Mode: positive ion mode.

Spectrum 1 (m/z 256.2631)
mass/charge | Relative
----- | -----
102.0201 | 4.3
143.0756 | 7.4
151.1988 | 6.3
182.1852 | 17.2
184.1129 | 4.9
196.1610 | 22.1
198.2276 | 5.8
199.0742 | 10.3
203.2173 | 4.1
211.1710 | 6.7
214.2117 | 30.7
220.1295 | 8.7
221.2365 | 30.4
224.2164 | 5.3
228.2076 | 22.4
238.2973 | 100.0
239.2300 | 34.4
Tentative composition C16H34NO+. Some main peaks are unassigned, so the spectrum may be mixed. Observed at 45.8 min.

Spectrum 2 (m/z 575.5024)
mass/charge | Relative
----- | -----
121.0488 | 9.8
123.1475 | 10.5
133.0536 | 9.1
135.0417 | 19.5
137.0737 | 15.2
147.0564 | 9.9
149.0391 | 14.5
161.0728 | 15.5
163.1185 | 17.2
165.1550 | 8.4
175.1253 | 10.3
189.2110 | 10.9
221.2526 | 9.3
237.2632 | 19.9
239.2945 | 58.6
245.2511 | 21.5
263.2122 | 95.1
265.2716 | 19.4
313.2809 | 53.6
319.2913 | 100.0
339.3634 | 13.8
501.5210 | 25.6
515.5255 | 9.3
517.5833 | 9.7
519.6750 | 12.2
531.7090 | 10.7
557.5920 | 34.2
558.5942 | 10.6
Composition C37H67O4+; not identified further. A better scan would help confirm this. Some main peaks are unassigned, so the spectrum may be mixed. Observed at 44.7 min.

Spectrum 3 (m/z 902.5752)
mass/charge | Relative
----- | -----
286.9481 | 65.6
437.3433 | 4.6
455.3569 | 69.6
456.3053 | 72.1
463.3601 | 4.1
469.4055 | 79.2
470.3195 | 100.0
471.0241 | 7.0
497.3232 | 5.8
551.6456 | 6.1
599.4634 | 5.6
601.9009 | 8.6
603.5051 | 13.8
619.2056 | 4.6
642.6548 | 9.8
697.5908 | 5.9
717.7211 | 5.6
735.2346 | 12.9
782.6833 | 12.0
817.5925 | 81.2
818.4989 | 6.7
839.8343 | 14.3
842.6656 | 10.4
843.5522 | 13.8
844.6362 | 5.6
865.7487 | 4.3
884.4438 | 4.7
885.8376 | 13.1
Composition C47H85NO13P+; not identified further. Another ion of the same compound would help confirm this. Observed at 45.2 min.

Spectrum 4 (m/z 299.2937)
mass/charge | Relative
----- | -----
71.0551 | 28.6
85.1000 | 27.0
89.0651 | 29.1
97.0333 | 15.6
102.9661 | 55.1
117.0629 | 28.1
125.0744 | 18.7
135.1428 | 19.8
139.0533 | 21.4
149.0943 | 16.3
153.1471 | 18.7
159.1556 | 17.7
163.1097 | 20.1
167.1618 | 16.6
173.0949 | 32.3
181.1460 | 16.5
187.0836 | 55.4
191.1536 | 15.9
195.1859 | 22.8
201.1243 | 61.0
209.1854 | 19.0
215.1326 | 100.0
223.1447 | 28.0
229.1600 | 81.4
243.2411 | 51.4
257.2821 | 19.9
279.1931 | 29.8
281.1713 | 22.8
Tentative composition C19H39O2+. Some main peaks are unassigned, so the spectrum may be mixed. Observed at 45.5 min.

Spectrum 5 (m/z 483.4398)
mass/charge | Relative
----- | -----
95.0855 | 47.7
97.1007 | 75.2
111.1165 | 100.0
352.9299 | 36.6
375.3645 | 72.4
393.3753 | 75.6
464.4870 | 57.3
Tentative composition C30H59O4+. A better scan would help confirm this. Observed at 44.8 min.

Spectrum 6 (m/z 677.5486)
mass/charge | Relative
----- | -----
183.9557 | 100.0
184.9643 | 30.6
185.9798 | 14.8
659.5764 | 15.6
Reads as inorganic or metal-containing ion. (p = 0.80). Observed at 44.6 min.

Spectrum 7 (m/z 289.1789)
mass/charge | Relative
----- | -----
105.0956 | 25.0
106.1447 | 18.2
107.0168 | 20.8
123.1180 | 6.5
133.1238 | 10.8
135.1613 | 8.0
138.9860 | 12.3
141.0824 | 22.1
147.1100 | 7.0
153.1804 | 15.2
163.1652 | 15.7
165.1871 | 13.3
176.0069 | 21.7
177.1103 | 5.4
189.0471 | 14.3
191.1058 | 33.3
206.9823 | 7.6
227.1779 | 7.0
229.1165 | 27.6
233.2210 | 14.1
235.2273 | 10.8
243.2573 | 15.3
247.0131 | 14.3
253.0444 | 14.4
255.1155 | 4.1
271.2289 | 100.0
Tentative composition C18H25O3+. A better scan would help confirm this. Some main peaks are unassigned, so the spectrum may be mixed. Observed at 45.4 min.

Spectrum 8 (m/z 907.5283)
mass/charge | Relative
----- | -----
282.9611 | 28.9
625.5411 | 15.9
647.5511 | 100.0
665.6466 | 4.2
Likely formula C47H81O13P ([M+Na]+, ion C47H81NaO13P+). Likely class: Glycerophospholipids. A better scan would help confirm this. (p = 0.91). Observed at 45.2 min.
Annotated peaks: 625.5411 C38H73O6+ | 282.9611 C8H5NaO8P+

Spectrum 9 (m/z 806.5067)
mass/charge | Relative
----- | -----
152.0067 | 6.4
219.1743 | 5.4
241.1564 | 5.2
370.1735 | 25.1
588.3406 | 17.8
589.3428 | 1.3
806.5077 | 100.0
Tentatively CC(C)Cc1cc(Cn2c(=O)n(Cc3cc(CC(C)C)c(O)c(C(C)(C)C)c3)c(=O)n(Cc3cc(CC(C)C)c(O)c(C(C)(C)C)c3)c2=O)cc(C(C)(C)C)c1O or a related isomer (C48H69N3O6, [M+Na]+). Likely class: Benzene and substituted derivatives. (p = 0.51). Observed at 45.7 min.
Annotated peaks: 806.5077 precursor | 370.1735 C18H25N3NaO4+ | 241.1564 C15H22NaO+ | 219.1743 C15H23O+ | 152.0067 C3H3N3NaO3+
Chance of each structure for C48H69N3O6 [M+Na]+: Irganox 3114, CC(C)(C)c1cc(Cn2c(=O)n(Cc3cc(C(C)(C)C)c(O)c(C(C)(C)C)c3)c(=O)n(Cc3cc(C(C)(C)C)c(O)c(C(C)(C)C)c3)c2=O)cc(C(C)(C)C)c1O, p=0.30 | CC(C)Cc1cc(Cn2c(=O)n(Cc3cc(CC(C)C)c(O)c(C(C)(C)C)c3)c(=O)n(Cc3cc(CC(C)C)c(O)c(C(C)(C)C)c3)c2=O)cc(C(C)(C)C)c1O, p=0.03 | other, p=0.67

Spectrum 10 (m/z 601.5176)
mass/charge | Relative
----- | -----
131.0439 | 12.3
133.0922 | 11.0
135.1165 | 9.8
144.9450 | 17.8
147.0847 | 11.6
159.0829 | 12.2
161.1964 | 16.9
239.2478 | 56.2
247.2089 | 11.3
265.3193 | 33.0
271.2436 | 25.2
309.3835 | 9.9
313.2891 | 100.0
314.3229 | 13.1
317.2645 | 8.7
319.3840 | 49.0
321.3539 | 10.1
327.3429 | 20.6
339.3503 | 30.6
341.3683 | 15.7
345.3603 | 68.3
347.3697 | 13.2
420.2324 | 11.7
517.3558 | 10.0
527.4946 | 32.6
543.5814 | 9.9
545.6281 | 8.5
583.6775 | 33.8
Tentative composition C39H69O4+. Observed at 45.8 min.

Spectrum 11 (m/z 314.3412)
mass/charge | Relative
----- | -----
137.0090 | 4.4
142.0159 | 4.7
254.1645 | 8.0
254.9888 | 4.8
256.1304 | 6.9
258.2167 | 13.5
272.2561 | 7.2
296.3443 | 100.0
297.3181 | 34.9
Tentative composition C20H44NO+. Some main peaks are unassigned, so the spectrum may be mixed. Observed at 44.9 min.

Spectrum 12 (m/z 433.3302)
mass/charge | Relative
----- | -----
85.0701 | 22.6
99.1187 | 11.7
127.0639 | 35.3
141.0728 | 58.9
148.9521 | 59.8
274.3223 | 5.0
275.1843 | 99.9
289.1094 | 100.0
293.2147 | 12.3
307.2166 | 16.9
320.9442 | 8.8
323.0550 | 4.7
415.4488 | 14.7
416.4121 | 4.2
Tentative composition C27H45O4+. A better scan would help confirm this. Some main peaks are unassigned, so the spectrum may be mixed. Observed at 45.3 min.

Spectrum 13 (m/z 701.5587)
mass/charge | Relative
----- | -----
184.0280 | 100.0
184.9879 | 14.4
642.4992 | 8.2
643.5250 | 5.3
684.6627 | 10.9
Tentative composition C39H78N2O6P+. A better scan would help confirm this. (p = 0.74). Observed at 45.8 min.
Annotated peaks: 184.9879 C6H4NO4P+• | 184.0280 C8H9O3P+•

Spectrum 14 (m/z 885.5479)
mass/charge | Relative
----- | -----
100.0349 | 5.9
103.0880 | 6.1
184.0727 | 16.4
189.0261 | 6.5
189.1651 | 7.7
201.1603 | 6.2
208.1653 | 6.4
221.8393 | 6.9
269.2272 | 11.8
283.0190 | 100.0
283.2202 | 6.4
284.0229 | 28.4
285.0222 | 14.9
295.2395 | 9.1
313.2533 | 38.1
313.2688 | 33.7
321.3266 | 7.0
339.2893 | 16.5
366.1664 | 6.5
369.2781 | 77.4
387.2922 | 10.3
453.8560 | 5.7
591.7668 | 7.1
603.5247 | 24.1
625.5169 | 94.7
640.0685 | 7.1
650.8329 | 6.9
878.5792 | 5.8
Tentative composition C47H82O13P+. (p = 0.77). Observed at 45.2 min.
Annotated peaks: 369.2781 C25H37O2+ | 339.2893 C21H39O3+ | 313.2533 C22H33O+ | 295.2395 C15H36O3P+ | 269.2272 C20H29+ | 184.0727 C9H12O4+•

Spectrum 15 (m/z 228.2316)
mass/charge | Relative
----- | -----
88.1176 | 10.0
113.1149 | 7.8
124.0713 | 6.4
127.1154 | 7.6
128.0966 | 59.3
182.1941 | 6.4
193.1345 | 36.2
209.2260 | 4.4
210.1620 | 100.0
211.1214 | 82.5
Tentative composition C14H30NO+. Some main peaks are unassigned, so the spectrum may be mixed. Observed at 45.4 min.

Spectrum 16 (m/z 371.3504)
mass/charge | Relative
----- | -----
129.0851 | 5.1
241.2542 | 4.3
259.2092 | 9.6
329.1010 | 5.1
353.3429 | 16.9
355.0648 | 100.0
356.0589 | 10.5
Tentative composition C23H47O3+. A better scan would help confirm this. Some main peaks are unassigned, so the spectrum may be mixed. Observed at 45.6 min.

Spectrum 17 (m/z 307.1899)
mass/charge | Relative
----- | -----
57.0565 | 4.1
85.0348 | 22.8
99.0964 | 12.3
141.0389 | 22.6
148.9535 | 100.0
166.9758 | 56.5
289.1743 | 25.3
Composition C18H27O4+; not identified further. A better scan would help confirm this. Some main peaks are unassigned, so the spectrum may be mixed. Observed at 45.0 min.

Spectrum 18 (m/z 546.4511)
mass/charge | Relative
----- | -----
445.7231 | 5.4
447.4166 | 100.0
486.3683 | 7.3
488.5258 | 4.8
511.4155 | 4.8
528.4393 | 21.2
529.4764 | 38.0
Tentative composition C34H60NO4+. A better scan would help confirm this. Observed at 45.1 min.

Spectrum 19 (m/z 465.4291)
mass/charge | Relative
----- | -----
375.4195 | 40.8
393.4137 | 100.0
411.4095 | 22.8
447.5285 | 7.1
Tentative composition C30H57O3+. Another ion of the same compound would help confirm this. Some main peaks are unassigned, so the spectrum may be mixed. Observed at 44.8 min.

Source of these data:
Source: Homo sapiens
Mass spectrometer: LTQ Orbitrap Velos
Preparation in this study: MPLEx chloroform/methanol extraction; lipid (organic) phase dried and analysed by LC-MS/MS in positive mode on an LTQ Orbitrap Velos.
Run details: method: lipidomics, positive mode; time: 12 hours; treatment: MERS-CoV expressing RFP infection; material: Calu-3 2B4 cells
Study: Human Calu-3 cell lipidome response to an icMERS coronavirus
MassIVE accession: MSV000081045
